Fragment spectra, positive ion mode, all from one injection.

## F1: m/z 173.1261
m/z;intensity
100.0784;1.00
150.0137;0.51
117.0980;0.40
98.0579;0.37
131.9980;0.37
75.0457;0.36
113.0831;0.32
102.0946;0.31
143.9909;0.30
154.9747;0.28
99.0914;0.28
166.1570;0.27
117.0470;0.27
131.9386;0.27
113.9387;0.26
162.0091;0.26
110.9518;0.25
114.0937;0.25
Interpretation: Low-mass fragments fit 99.0914 C5H11N2+. Formula: undetermined. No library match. Observed at 61 s.

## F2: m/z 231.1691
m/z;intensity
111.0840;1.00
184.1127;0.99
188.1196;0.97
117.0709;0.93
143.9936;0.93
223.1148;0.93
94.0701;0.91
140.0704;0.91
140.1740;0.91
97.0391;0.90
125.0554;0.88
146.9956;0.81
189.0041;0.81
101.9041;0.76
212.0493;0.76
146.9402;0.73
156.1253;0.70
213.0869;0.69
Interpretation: Formula: undetermined. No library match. Observed at 65 s.

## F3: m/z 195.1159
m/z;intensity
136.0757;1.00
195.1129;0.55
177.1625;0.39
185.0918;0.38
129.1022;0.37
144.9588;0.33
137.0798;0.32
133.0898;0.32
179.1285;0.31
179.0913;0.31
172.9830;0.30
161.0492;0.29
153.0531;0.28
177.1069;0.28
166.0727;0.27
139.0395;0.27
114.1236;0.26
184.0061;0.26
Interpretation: Formula: undetermined. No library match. Observed at 70 s.

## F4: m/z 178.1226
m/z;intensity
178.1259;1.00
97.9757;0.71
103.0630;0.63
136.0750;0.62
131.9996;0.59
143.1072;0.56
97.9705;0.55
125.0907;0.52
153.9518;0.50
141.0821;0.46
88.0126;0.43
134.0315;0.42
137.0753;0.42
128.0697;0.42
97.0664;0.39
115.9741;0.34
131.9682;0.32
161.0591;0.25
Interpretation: Neutral losses: C3H6 to 136.0750. Formula: undetermined. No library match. Observed at 97 s.

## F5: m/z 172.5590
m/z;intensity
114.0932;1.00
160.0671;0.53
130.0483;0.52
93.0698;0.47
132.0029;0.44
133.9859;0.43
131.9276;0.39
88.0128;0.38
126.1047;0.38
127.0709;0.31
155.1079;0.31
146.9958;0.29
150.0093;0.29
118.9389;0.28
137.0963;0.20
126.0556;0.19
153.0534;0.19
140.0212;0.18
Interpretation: Formula: undetermined. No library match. Observed at 105 s.

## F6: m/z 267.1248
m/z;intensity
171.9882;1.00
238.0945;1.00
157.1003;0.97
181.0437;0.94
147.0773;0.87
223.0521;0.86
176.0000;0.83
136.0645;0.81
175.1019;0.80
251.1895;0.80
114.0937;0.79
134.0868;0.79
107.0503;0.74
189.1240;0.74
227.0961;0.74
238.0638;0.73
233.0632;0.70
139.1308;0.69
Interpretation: Low-mass fragments fit 157.1003 C12H13+. Formula: undetermined. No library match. Observed at 122 s.

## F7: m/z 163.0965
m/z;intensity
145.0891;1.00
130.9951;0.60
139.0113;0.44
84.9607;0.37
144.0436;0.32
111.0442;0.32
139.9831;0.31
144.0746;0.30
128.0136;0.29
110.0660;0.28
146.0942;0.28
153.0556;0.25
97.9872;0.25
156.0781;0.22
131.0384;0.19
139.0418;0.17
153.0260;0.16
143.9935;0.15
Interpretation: Tentative composition C7H15O4+. Another ion of the same compound would help confirm this. Much of the strong signal is not assigned to this ion. Observed at 123 s.

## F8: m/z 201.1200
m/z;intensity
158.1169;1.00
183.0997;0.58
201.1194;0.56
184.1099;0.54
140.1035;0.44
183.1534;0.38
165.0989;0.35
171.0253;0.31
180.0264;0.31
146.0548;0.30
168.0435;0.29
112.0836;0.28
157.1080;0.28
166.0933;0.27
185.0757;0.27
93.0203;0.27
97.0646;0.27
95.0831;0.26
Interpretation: Neutral losses: 2 H2O to 165.0989. Formula: undetermined. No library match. Observed at 138 s.

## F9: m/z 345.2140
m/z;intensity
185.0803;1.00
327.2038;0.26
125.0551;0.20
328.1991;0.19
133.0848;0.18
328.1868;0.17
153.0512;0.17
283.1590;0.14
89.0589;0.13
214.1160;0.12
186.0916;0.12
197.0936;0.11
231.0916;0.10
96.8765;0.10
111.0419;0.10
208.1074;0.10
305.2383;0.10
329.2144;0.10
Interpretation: Neutral losses: NH3 to 328.1868, H2O to 327.2038. Low-mass fragments fit 89.0589 C4H9O2+. Formula candidates: C15H29N4O5+ (62% of fragment height). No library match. Observed at 143 s.

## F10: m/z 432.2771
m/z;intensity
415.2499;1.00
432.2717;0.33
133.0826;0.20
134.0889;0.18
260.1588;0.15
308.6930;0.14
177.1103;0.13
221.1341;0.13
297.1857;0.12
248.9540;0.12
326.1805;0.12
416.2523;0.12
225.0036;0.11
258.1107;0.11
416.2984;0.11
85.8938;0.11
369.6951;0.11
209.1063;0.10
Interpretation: Tentative composition C18H42NO10+. This scan alone may not settle the call. Observed at 156 s.

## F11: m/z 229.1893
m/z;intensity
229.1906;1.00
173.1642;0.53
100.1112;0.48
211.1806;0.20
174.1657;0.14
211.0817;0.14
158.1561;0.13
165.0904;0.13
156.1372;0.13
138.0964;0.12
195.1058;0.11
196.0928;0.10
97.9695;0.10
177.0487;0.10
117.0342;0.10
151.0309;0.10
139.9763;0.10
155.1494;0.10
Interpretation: Tentative composition C12H25N2O2+. Observed at 169 s.

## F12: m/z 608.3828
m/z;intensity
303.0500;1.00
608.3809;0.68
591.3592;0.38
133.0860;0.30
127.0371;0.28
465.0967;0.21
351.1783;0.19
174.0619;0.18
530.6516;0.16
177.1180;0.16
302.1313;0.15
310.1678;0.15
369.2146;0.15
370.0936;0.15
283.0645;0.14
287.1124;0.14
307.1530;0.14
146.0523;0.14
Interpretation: Tentative composition C26H58NO14+. This scan alone may not settle the call. Observed at 177 s.

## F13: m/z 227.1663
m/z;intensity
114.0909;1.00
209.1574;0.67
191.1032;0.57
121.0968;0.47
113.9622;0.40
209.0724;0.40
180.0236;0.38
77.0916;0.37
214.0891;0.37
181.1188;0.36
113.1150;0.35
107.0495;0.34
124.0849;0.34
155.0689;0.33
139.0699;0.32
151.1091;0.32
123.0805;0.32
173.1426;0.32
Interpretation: Formula: undetermined. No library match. Observed at 177 s.

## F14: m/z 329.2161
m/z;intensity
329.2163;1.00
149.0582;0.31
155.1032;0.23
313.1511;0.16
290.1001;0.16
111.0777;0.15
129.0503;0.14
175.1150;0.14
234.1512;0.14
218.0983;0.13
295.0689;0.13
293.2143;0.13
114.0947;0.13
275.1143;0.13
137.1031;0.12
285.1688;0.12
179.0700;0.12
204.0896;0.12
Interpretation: Tentative composition C15H29N4O4+. This spectrum alone may not be enough to confirm it. Observed at 177 s.

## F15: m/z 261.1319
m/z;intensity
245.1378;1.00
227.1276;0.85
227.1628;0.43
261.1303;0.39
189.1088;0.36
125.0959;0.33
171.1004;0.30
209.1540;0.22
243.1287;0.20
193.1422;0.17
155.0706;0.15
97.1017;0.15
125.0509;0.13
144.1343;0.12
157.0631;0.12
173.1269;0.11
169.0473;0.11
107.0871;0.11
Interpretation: Tentative composition C12H21O6+. Observed at 187 s.

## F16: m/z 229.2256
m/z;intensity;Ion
184.1698;1.00;C11H22NO+ (C2H7N lost)
229.2254;0.79;precursor
185.1723;0.25;
127.1150;0.09;
206.0736;0.09;
216.0773;0.08;
85.0412;0.08;
211.0999;0.07;
182.1223;0.07;
88.0443;0.07;
167.1066;0.07;
180.0635;0.07;
186.1562;0.07;
85.0651;0.06;C5H9O+
173.1346;0.06;
183.9980;0.06;
210.0795;0.06;
86.0967;0.06;C5H12N+
Interpretation: Tentatively N-[3-(dimethylamino)propyl]octanamide, CCCCCCCC(=O)NCCCN(C)C (C13H28N2O, [M+H]+). This scan alone may not settle the call. Observed at 200 s.
Possible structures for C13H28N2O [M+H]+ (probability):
- N-[3-(dimethylamino)propyl]octanamide, CCCCCCCC(=O)NCCCN(C)C, p=66%
- not listed, p=34%

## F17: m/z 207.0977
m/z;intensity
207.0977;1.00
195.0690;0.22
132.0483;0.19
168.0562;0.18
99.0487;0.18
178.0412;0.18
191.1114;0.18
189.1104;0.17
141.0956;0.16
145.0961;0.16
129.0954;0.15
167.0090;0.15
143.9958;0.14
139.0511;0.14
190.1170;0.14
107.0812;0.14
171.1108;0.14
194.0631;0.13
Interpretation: Tentative composition C10H16NaO3+. Another ion of the same compound would help confirm this. Much of the strong signal is not assigned to this ion. Observed at 200 s.

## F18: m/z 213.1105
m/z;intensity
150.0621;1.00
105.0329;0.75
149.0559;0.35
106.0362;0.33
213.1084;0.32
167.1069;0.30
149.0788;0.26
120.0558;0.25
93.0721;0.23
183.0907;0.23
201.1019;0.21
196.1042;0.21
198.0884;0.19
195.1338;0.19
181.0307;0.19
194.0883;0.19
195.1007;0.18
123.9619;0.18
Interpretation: Neutral losses: H2O to 195.1007. Formula: undetermined. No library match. Observed at 203 s.

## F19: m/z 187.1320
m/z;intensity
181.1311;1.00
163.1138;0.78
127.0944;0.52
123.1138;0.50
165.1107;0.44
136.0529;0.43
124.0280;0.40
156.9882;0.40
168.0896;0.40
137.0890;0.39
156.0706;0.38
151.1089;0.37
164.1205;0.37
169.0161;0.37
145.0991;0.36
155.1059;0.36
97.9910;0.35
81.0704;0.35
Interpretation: Neutral losses: CH4O to 155.1059. Low-mass fragments fit 81.0704 C6H9+. Formula: undetermined. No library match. Observed at 223 s.

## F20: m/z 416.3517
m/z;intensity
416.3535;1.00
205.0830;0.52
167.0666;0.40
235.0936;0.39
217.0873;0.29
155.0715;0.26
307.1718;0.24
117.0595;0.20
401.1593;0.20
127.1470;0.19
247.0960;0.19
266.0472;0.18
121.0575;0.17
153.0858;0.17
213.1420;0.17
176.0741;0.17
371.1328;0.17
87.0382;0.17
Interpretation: Tentative composition C27H46NO2+. Much of the strong signal is not assigned to this ion. Observed at 226 s.

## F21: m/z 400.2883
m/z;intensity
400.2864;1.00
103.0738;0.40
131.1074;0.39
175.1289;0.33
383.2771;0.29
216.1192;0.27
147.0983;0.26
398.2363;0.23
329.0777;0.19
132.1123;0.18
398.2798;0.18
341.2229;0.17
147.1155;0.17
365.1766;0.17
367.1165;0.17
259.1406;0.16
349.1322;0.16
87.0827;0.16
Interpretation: Tentative composition C18H42NO8+. Much of the strong signal is not assigned to this ion. Observed at 228 s.

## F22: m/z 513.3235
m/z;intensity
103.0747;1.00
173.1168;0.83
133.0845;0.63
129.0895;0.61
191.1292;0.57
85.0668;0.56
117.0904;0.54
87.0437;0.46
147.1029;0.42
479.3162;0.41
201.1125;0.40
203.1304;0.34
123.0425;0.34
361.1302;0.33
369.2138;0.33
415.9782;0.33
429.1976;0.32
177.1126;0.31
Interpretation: Tentative composition C24H49O11+. This scan alone may not settle the call. Observed at 232 s.

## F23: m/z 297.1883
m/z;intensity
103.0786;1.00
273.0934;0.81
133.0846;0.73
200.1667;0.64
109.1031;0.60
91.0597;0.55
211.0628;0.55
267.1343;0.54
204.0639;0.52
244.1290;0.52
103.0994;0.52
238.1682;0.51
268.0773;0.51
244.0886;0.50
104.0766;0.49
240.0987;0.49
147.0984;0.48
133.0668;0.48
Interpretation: Tentative composition C13H29O7+. This scan alone may not settle the call. Much of the strong signal is not assigned to this ion. Observed at 235 s.

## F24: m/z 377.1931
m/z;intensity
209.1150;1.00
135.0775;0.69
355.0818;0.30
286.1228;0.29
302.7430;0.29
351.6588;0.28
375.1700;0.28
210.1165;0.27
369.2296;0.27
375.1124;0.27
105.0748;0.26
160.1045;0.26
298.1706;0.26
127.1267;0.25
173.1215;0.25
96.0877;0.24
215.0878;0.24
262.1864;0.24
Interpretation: Tentative composition C21H29O6+. This scan alone may not settle the call. Much of the strong signal is not assigned to this ion. Observed at 235 s.

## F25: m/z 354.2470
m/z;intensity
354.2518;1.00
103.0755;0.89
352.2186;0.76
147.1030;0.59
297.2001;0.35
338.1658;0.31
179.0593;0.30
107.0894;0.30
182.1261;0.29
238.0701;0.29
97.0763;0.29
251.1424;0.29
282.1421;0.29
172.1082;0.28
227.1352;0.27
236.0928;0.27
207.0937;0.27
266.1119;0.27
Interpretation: Low-mass fragments fit 103.0755 C5H11O2+, 97.0763 C5H9N2+. Formula: undetermined. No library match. Observed at 236 s.

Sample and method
Organism: Homo sapiens
Acquired on: maXis
Extract: ethanol-water (1:1)
Clinical group: healthy
Material: skin swab, index finger
Method: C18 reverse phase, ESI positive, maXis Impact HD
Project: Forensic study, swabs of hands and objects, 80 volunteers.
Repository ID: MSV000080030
